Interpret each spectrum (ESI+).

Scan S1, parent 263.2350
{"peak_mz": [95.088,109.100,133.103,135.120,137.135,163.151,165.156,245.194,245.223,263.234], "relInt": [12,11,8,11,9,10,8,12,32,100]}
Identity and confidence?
Best ion formula, uncertain: C18H31O+. It comes off at 6.2 min.

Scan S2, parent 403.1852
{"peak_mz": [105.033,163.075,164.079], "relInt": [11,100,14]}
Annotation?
Best ion formula, uncertain: C21H27N2O6+. It comes off at 6.2 min.
Annotated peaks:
105.033 C7H5O+
163.075 C10H11O2+

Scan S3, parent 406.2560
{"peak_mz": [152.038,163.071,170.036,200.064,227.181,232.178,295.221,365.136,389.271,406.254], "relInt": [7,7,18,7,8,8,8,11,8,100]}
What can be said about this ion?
The ion is C21H37NNaO5+. This ion alone may not settle the call. It comes off at 6.0 min.

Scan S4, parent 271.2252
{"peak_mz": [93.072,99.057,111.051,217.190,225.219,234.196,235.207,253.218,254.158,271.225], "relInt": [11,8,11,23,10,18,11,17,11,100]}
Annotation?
Best ion formula, uncertain: C16H31O3+. This scan alone may not settle the call. It comes off at 6.0 min.

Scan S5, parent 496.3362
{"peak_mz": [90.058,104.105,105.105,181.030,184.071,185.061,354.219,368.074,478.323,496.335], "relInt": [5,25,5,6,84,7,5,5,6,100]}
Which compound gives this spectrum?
The ion is C24H51NO7P+. It comes off at 5.8 min.

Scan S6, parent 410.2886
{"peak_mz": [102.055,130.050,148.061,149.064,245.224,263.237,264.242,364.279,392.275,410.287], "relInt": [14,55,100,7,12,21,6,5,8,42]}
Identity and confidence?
Likely formula C23H39NO5 ([M+H]+, ion C23H40NO5+). Likely class: Carboxylic acids and derivatives. It comes off at 6.2 min.
Annotated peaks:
102.055 C4H8NO2+
130.050 C5H8NO3+
148.061 C5H10NO4+
263.237 C18H31O+
410.287 precursor

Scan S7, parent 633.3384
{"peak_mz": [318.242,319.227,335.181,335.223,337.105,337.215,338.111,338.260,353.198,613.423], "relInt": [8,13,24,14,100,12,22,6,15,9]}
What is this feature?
Candidate ion formulas, none certain: C38H49O8+ (79% of fragment height). It comes off at 5.9 min.

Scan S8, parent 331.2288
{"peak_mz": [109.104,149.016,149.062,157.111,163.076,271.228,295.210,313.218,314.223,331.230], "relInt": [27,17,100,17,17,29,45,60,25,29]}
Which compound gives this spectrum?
The ion is C21H31O3+. This scan alone may not settle the call. It comes off at 5.9 min.

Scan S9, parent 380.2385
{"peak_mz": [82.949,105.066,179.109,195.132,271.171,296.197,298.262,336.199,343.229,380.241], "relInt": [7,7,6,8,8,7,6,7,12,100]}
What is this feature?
The ion is C19H35NNaO5+. This ion alone may not settle the call. It comes off at 5.8 min.

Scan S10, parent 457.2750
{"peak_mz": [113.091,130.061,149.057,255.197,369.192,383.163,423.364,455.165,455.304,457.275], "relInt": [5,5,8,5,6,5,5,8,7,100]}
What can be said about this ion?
Best ion formula, uncertain: C22H42NaO8+. This ion alone may not settle the call. It comes off at 6.0 min.

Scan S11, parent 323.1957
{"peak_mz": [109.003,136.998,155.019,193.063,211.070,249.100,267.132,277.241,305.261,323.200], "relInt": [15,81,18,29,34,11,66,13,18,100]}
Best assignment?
Best ion formula, uncertain: C15H32O5P+. This scan alone may not settle the call. It comes off at 5.8 min.

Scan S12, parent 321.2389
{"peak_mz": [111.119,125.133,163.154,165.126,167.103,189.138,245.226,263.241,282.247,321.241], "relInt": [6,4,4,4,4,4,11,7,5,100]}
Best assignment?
Best ion formula, uncertain: C20H33O3+. This scan alone may not settle the call. It comes off at 6.2 min.

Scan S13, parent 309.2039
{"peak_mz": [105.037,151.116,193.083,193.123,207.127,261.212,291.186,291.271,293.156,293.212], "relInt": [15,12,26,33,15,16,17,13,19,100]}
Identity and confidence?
The ion is C18H29O4+. This scan alone may not settle the call. It comes off at 5.8 min.

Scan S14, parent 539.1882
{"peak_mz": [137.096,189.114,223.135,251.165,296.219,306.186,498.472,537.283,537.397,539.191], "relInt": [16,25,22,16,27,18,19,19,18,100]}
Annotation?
The ion is C27H32NaO10+. This ion alone may not settle the call. It comes off at 5.9 min.

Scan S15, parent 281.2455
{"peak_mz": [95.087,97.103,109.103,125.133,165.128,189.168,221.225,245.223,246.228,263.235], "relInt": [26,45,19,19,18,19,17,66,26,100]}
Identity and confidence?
The ion is C18H33O2+. This scan alone may not settle the call. It comes off at 6.2 min.

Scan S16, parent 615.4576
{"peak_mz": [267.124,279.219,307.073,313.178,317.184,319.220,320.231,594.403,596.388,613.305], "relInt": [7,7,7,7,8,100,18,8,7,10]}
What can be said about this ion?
The ion is C36H64NaO6+. This scan alone may not settle the call. Much of the strong signal is not assigned to this ion. It comes off at 5.9 min.

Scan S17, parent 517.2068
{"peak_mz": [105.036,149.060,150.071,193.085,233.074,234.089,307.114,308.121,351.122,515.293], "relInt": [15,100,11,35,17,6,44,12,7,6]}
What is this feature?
Best ion formula, uncertain: C27H33O10+. Likely class: Benzene and substituted derivatives. This scan alone may not settle the call. It comes off at 5.8 min.
Candidates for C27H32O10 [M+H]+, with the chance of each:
O=C(CCCC(=O)OCCOCCOC(=O)c1ccccc1)OCCOCCOC(=O)c1ccccc1 (in silico) (0.12)
CC(C)(C(=O)OCCOCCOC(=O)c1ccccc1)C(=O)OCCOCCOC(=O)c1ccccc1 (in silico) (0.03)
something else (0.85)
Annotated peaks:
149.060 C9H9O2+
193.085 C11H13O3+
351.122 C21H19O5+

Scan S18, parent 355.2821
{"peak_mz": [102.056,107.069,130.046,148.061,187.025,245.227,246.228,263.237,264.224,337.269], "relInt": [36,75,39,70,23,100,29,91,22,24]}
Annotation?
Best ion formula, uncertain: C21H39O4+. Much of the strong signal is not assigned to this ion. It comes off at 5.8 min.

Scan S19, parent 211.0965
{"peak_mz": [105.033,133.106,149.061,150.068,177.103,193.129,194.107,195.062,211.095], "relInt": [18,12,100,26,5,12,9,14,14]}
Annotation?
[M+H]+ of C11H14O4; best candidate, uncertain: 2-(2-Hydroxyethoxy)ethyl benzoate, O=C(OCCOCCO)c1ccccc1. Likely class: Benzene and substituted derivatives. It comes off at 5.9 min.
Candidates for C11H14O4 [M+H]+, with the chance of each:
2-(2-Hydroxyethoxy)ethyl benzoate, O=C(OCCOCCO)c1ccccc1 (0.69)
something else (0.31)
Annotated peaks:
105.033 C7H5O+
149.061 C9H9O2+ (C2H6O2 lost)
211.095 precursor

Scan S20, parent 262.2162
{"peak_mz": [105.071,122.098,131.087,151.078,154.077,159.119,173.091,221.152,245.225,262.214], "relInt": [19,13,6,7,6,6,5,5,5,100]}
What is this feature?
Best ion formula, uncertain: C17H28NO+. This scan alone may not settle the call. It comes off at 5.9 min.
Candidates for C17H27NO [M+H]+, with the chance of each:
N-(2-phenylethyl)nonanamide, CCCCCCCCC(=O)NCCc1ccccc1 (in silico) (0.13)
something else (0.87)
Annotated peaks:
105.071 C8H9+
122.098 C8H12N+
131.087 C10H11+
262.214 precursor

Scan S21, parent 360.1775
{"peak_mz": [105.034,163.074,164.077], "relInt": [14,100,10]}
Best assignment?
[M+NH4]+ of C20H22O5; best candidate, uncertain: Di(propylene glycol) dibenzoate, CC(COCC(C)OC(=O)c1ccccc1)OC(=O)c1ccccc1. Likely class: Benzene and substituted derivatives. It comes off at 6.2 min.
Candidates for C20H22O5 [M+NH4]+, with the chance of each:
Di(propylene glycol) dibenzoate, CC(COCC(C)OC(=O)c1ccccc1)OC(=O)c1ccccc1 (0.63)
2-(2-benzoyloxypropoxy)propyl benzoate, CC(COC(=O)c1ccccc1)OCC(C)OC(=O)c1ccccc1 (0.14)
2-(1-benzoyloxypropan-2-yloxy)propyl benzoate, CC(COC(=O)c1ccccc1)OC(C)COC(=O)c1ccccc1 (0.06)
3-(3-benzoyloxypropoxy)propyl benzoate, O=C(OCCCOCCCOC(=O)c1ccccc1)c1ccccc1 (0.04)
something else (0.13)
Annotated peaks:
105.034 C7H5O+
163.074 C10H11O2+

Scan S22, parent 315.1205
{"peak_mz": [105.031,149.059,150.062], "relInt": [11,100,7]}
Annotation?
Likely Diethylene glycol dibenzoate, O=C(OCCOCCOC(=O)c1ccccc1)c1ccccc1 (C18H18O5, [M+H]+). This scan alone may not settle the call. It comes off at 6.0 min.
Candidates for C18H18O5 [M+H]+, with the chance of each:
Diethylene glycol dibenzoate, O=C(OCCOCCOC(=O)c1ccccc1)c1ccccc1 (0.87)
something else (0.13)
Annotated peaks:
149.059 C9H9O2+ (piece *CCOC(=O)c1ccccc1)

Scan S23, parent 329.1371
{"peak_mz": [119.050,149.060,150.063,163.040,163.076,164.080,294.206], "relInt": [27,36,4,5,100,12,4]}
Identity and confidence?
[M+H]+ of C19H20O5; best candidate, uncertain: 2-(2-benzoyloxyethoxy)ethyl 4-methylbenzoate, Cc1ccc(C(=O)OCCOCCOC(=O)c2ccccc2)cc1. Likely class: Benzene and substituted derivatives. It comes off at 5.7 min.
Candidates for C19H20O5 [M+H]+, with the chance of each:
2-(2-benzoyloxyethoxy)ethyl 4-methylbenzoate, Cc1ccc(C(=O)OCCOCCOC(=O)c2ccccc2)cc1 (0.58)
something else (0.42)
Annotated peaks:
119.050 C8H7O+
149.060 C9H9O2+
163.040 C9H7O3+
163.076 C10H11O2+

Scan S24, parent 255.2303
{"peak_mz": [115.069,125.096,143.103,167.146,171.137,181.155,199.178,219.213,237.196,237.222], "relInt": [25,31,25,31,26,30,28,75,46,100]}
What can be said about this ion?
The ion is C16H31O2+. Much of the strong signal is not assigned to this ion. It comes off at 5.8 min.

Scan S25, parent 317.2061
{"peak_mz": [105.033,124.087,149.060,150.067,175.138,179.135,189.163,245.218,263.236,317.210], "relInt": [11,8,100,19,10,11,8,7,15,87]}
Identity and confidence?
Best ion formula, uncertain: C18H30NaO3+. This ion alone may not settle the call. It comes off at 6.2 min.
Annotated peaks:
105.033 C7H5O+
149.060 C9H9O2+
317.210 precursor

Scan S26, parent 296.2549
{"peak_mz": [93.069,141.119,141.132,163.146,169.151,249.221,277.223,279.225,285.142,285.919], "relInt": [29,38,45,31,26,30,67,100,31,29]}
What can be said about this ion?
Best ion formula, uncertain: C18H34NO2+. This scan alone may not settle the call. Much of the strong signal is not assigned to this ion. It comes off at 5.9 min.

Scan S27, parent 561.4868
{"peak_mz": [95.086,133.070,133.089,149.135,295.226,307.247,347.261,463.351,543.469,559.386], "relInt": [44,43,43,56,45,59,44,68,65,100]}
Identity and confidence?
Best ion formula, uncertain: C36H65O4+. This ion alone may not settle the call. It comes off at 6.1 min.

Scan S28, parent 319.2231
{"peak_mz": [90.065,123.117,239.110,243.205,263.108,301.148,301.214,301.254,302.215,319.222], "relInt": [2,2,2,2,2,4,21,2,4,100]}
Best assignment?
Losses from the precursor: H2O to 301.214. Candidate ion formulas, none certain: C15H31N2O5+ (44% of fragment height). It comes off at 5.9 min.

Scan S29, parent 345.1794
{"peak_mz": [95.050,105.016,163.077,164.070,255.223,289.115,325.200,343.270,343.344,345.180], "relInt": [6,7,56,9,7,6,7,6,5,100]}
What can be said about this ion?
Best ion formula, uncertain: C19H25N2O4+. This scan alone may not settle the call. It comes off at 5.8 min.

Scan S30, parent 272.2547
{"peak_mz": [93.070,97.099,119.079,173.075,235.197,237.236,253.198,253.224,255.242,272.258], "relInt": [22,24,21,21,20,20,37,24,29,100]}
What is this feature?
Best ion formula, uncertain: C16H34NO2+. This scan alone may not settle the call. Much of the strong signal is not assigned to this ion. It comes off at 6.1 min.

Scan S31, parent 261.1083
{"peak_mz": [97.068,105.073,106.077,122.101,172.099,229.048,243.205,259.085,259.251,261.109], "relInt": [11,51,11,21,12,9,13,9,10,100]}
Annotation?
The ion is C13H18NaO4+. This ion alone may not settle the call. It comes off at 5.9 min.

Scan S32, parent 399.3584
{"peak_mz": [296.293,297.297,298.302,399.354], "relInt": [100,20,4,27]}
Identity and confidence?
[M+H]+ of C23H46N2O3; probably pendecamaine, CCCCCCCCCCCCCCCC(=O)NCCC[N+](C)(C)CC(=O)[O-] or a near isomer. Likely class: Carboxylic acids and derivatives. This scan alone may not settle the call. It comes off at 5.8 min.
Candidates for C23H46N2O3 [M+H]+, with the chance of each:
pendecamaine, CCCCCCCCCCCCCCCC(=O)NCCC[N+](C)(C)CC(=O)[O-] (0.76)
something else (0.24)
Annotated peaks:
296.293 C19H38NO+
399.354 precursor

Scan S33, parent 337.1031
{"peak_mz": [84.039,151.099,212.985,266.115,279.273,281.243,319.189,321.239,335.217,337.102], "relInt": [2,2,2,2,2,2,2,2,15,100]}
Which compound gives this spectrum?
Best ion formula, uncertain: C18H18NaO5+. This ion alone may not settle the call. It comes off at 6.1 min.

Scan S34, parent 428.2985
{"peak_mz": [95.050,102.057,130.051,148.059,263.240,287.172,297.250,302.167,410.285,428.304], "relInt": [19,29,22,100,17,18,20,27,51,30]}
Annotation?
Best ion formula, uncertain: C23H42NO6+. It comes off at 5.8 min.

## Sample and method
Organism: Homo sapiens
MS platform: maXis
Extract: 80% methanol
Material: skin swab
Method: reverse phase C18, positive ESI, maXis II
Treatment: decomposition of donor body outdoors
Clinical group: deceased
Title: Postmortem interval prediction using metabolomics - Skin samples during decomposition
